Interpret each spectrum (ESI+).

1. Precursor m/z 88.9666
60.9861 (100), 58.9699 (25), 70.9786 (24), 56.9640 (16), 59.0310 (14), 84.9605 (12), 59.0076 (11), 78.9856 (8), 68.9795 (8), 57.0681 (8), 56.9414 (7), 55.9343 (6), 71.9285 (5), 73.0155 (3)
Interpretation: Reads as inorganic or metal-containing ion. (p = 0.80). Retention 20.8 min.

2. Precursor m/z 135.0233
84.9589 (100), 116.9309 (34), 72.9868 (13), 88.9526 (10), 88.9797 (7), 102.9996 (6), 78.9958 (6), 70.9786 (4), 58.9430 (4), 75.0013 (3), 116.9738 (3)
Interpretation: Reads as inorganic or metal-containing ion. (p = 0.80). Retention 20.8 min.

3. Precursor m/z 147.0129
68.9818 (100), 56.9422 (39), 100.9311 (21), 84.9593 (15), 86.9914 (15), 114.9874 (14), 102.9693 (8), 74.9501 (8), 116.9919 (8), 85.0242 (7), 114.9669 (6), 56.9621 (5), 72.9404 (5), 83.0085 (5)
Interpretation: Reads as inorganic or metal-containing ion. (p = 0.80). Retention 20.9 min.

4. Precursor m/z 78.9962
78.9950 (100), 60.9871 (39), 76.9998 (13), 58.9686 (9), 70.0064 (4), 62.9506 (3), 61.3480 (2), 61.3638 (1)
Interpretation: Reads as inorganic or metal-containing ion. A better scan would help confirm this. (p = 0.78). Retention 21.0 min.

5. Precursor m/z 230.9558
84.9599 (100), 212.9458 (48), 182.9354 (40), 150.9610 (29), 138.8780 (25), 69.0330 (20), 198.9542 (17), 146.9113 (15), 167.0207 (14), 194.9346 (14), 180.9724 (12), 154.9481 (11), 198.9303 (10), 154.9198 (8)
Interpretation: Reads as inorganic or metal-containing ion. (p = 0.65). Retention 21.1 min.

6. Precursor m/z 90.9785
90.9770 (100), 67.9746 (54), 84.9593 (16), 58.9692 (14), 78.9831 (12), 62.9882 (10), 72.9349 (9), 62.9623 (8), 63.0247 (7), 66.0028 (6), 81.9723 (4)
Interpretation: Reads as inorganic or metal-containing ion. (p = 0.80). Retention 21.1 min.

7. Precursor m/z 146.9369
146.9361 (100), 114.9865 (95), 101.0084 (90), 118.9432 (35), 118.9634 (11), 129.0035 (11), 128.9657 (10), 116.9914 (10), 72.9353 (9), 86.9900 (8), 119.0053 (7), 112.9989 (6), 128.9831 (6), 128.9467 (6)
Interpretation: Reads as inorganic or metal-containing ion. (p = 0.80). Retention 21.2 min.

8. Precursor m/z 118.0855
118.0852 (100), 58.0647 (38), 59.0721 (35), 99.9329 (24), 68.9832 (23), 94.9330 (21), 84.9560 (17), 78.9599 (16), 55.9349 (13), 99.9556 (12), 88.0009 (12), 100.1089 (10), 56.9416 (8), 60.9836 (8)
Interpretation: Tentative composition C5H12NO2+. Retention 21.2 min.

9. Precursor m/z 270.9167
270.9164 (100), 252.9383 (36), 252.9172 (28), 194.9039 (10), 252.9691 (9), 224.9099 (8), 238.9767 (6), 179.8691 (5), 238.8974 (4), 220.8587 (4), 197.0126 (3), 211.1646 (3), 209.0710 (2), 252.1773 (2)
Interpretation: Reads as inorganic or metal-containing ion. (p = 0.65). Retention 21.2 min.

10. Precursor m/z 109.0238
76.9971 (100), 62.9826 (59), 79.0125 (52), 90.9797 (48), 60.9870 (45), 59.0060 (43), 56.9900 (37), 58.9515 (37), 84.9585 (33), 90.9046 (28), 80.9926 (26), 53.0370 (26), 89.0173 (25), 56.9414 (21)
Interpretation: Mass differences fit C2H4 to 80.9926, CH2O to 79.0125, CH4O to 76.9971, C2H6O to 62.9826. Retention 21.2 min.

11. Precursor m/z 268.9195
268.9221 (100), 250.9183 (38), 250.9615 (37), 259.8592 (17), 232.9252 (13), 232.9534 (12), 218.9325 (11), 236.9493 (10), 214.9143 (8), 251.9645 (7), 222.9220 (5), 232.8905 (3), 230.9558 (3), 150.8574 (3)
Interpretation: Reads as inorganic or metal-containing ion. (p = 0.65). Retention 21.3 min.

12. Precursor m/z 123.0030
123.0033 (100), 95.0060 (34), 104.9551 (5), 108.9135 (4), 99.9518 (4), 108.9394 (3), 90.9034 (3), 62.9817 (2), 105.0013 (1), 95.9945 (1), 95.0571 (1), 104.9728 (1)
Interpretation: Reads as inorganic or metal-containing ion. A better scan would help confirm this. (p = 0.75). Retention 21.3 min.

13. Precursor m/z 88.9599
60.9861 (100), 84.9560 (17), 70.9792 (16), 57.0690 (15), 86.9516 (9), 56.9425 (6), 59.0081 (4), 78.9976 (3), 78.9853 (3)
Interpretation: Reads as inorganic or metal-containing ion. (p = 0.80). Retention 21.3 min.

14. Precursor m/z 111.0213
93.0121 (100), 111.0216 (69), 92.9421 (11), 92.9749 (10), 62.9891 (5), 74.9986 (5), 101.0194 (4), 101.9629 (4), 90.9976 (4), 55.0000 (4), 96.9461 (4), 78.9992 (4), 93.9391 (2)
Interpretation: Tentative composition CH7N2O2S+. This ion alone may not settle the call. (p = 0.87). Retention 21.5 min.

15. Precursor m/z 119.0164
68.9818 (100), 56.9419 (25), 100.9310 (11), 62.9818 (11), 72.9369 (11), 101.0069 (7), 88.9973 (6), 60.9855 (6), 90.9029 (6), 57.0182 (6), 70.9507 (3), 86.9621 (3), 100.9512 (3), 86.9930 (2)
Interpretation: Reads as inorganic or metal-containing ion. (p = 0.80). Retention 21.5 min.

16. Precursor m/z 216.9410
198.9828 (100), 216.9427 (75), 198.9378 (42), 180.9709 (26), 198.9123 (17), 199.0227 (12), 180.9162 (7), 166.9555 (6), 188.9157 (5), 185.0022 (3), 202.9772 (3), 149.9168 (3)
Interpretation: Reads as inorganic or metal-containing ion. (p = 0.80). Retention 21.5 min.

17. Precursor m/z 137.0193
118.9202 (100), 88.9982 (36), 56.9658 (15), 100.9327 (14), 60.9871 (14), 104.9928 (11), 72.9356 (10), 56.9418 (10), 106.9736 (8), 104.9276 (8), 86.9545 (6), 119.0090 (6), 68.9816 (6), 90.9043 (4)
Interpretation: Reads as inorganic or metal-containing ion. (p = 0.80). Retention 21.6 min.

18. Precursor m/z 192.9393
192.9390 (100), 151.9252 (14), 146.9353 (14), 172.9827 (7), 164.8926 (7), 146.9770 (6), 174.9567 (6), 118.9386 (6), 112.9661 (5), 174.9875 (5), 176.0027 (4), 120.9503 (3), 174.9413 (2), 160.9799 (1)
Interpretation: Reads as inorganic or metal-containing ion. (p = 0.65). Retention 21.6 min.

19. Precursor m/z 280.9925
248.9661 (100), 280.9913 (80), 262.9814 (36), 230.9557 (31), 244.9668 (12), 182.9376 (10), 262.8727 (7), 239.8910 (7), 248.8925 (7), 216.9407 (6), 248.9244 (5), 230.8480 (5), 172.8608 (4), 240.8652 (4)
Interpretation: Reads as inorganic or metal-containing ion. A better scan would help confirm this. (p = 0.77). Retention 21.6 min.

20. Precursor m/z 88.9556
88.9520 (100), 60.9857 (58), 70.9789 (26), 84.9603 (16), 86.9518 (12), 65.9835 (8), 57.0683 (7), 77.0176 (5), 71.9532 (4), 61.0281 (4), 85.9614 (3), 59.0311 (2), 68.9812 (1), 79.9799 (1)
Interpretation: Reads as inorganic or metal-containing ion. (p = 0.80). Retention 21.8 min.

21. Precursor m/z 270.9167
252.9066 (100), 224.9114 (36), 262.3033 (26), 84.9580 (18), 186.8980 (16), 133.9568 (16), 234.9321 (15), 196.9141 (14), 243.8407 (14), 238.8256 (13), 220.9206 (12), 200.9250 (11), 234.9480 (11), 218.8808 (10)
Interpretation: Reads as inorganic or metal-containing ion. (p = 0.65). Retention 21.8 min.

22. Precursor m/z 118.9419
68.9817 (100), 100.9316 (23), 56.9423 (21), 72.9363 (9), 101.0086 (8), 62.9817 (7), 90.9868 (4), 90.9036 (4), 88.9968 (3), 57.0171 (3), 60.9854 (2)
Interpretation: Reads as inorganic or metal-containing ion. (p = 0.80). Retention 21.9 min.

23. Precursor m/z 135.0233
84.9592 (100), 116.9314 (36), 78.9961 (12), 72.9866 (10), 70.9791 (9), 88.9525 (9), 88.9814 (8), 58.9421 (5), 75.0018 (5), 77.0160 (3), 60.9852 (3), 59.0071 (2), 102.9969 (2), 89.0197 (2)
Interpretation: Reads as inorganic or metal-containing ion. (p = 0.80). Retention 22.0 min.

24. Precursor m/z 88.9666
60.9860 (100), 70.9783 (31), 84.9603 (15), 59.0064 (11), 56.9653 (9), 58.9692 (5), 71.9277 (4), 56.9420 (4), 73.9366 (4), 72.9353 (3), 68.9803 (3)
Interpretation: Reads as inorganic or metal-containing ion. (p = 0.80). Retention 22.0 min.

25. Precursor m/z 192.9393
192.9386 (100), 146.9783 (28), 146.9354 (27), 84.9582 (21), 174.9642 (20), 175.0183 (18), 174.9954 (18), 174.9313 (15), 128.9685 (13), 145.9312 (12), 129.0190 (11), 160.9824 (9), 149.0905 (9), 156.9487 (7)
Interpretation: Reads as inorganic or metal-containing ion. (p = 0.65). Retention 22.1 min.

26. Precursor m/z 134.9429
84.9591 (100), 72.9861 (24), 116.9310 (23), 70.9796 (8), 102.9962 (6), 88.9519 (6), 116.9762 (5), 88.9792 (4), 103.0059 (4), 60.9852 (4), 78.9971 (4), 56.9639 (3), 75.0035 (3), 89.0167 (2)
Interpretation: Reads as inorganic or metal-containing ion. (p = 0.80). Retention 22.2 min.

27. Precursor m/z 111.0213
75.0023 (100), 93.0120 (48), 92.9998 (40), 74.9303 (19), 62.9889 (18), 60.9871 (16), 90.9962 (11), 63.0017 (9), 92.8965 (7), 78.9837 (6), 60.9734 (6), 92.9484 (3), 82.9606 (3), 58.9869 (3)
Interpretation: Tentative composition CH7N2O2S+. This ion alone may not settle the call. Retention 22.2 min.

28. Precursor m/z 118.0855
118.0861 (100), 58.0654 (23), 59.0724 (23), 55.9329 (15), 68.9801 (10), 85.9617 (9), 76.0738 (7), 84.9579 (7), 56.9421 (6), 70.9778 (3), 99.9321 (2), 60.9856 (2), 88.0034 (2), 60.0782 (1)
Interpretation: The ion is C5H12NO2+. Retention 22.2 min.

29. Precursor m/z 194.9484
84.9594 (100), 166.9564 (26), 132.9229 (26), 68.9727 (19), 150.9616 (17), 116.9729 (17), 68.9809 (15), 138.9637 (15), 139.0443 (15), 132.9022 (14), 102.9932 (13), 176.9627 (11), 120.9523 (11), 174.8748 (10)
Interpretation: Reads as inorganic or metal-containing ion. (p = 0.65). Retention 22.3 min.

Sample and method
Sample origin: Mus musculus
Mass spectrometer: 6545 Q-TOF LC/MS
Study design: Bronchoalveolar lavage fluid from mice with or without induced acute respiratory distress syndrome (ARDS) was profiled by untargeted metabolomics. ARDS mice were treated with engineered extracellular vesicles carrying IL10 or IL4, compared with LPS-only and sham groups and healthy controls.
Sample metadata: latitude and longitude as deposited: 40.00 N, 83.02 W; treatment: sham (no EV treatment); health: ARDS model; extract: chloroform-methanol-water (1:3:1); material: bronchoalveolar lavage fluid
Dataset: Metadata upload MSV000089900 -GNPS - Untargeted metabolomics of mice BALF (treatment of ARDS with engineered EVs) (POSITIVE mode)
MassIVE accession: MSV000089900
